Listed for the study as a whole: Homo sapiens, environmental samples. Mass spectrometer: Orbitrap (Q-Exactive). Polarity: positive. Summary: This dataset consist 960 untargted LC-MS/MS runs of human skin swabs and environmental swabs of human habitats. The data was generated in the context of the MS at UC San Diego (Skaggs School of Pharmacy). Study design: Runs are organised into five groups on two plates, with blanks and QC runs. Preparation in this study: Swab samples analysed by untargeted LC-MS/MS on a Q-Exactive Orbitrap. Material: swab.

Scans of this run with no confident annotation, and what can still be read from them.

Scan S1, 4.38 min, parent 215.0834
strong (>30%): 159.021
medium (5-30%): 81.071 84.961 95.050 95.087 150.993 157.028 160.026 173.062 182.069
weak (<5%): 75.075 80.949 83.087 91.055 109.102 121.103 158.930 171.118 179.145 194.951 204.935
Neutral losses: C4H8 to 159.021. Small ions: 95.050 C6H7O+, 81.071 C6H9+. No formula scored well. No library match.

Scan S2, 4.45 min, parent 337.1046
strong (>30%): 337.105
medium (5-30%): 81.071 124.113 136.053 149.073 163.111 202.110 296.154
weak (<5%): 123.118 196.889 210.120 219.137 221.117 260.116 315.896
Ion formula C18H18NaO5+; adduct and structure open. Another ion of the same compound would help confirm this.

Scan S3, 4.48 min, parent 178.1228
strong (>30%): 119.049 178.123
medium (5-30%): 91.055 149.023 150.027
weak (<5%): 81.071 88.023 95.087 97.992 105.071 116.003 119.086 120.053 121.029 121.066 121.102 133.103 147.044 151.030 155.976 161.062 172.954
Neutral losses: C3H9N to 119.049. Ion formula C11H16NO+; adduct and structure open. This scan alone may not settle the call. Confidence 0.96.

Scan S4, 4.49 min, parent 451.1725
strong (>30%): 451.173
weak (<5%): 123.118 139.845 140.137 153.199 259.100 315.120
Best ion formula, uncertain: C24H28NaO7+. This scan alone may not settle the call.

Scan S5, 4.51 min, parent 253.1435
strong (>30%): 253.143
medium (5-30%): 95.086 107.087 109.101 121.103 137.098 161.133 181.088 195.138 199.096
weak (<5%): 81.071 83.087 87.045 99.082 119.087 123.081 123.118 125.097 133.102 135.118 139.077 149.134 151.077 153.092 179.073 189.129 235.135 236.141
Neutral losses: C5H8O4 to 121.103, C6H10O4 to 107.087. Fragment formulas: 199.096 C10H15O4+, 195.138 C12H19O2+, 109.101 C8H13+. Best ion formula, uncertain: C14H21O4+. Confidence 0.89.

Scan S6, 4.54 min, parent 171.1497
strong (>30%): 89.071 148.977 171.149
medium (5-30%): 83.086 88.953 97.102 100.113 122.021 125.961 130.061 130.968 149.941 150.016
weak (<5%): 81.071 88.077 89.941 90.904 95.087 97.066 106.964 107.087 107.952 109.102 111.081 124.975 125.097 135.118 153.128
Peaks explained: 89.071 C3H9N2O+, 83.086 C6H11+. Ion C9H19N2O+, likely [M+H]+ of C9H18N2O; structure open.

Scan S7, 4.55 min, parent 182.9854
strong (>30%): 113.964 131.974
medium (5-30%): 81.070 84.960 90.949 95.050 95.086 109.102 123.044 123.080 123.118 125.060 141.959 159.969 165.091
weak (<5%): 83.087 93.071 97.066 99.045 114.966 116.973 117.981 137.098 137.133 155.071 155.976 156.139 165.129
Likely inorganic or metal-containing ion. Confidence 0.80.

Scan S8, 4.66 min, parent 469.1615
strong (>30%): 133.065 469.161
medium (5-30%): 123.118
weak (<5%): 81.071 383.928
Best ion formula, uncertain: C24H30KO7+. Another ion of the same compound would help confirm this. Confidence 0.62.

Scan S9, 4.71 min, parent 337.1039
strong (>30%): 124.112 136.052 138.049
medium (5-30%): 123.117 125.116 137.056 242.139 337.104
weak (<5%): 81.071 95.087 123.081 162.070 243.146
Ion formula C18H18NaO5+; adduct and structure open. Another ion of the same compound would help confirm this.

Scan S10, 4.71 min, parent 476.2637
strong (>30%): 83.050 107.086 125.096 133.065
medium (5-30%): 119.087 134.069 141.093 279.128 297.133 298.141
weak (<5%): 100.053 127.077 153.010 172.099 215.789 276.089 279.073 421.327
Small ions: 125.096 C8H13O+, 107.086 C8H11+, 83.050 C5H7O+. No formula scored well. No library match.

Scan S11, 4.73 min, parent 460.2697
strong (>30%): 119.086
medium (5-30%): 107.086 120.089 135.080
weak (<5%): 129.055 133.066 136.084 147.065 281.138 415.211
Best ion formula, uncertain: C26H38NO6+. This scan alone may not settle the call. Confidence 0.86.

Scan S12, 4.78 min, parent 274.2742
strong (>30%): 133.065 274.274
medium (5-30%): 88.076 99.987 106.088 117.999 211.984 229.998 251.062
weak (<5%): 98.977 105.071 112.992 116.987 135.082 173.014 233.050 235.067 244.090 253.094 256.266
Ion formula C16H36NO2+; adduct and structure open.

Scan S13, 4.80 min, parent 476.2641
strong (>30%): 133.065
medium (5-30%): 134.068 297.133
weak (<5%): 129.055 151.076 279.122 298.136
Best ion formula, uncertain: C26H38NO7+. Confidence 0.52.

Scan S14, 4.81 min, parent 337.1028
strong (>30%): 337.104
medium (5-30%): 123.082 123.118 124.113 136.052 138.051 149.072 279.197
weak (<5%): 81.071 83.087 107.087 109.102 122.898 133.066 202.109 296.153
Small ions: 124.113 C8H14N+, 109.102 C8H13+. No formula scored well. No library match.

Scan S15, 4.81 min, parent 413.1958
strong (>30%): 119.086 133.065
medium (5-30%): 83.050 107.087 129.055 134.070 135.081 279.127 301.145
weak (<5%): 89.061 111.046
Ion C24H29O6+, likely [M+H]+ of C24H28O6; structure open. Confidence 0.87.

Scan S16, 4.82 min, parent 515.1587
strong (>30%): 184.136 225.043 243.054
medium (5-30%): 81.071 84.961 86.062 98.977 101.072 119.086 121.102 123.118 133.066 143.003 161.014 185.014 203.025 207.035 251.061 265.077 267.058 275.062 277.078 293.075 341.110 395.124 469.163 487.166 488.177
Neutral losses: CO to 487.166. Small ions: 121.102 C9H13+, 119.086 C9H11+. No formula scored well. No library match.

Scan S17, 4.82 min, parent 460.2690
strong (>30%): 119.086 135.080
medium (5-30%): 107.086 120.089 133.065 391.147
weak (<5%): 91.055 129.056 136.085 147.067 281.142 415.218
Best ion formula, uncertain: C26H38NO6+. This scan alone may not settle the call. Confidence 0.86.

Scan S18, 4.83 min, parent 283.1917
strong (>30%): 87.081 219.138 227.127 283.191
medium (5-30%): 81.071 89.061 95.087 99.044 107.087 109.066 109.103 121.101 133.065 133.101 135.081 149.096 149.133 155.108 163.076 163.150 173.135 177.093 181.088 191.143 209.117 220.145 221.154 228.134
Best ion formula, uncertain: C16H27O4+. Confidence 0.72.

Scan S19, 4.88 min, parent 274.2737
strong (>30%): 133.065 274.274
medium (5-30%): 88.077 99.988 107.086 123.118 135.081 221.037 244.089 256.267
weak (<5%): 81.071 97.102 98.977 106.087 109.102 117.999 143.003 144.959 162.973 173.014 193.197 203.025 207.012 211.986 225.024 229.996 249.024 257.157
Best ion formula, uncertain: C16H36NO2+. This scan alone may not settle the call.
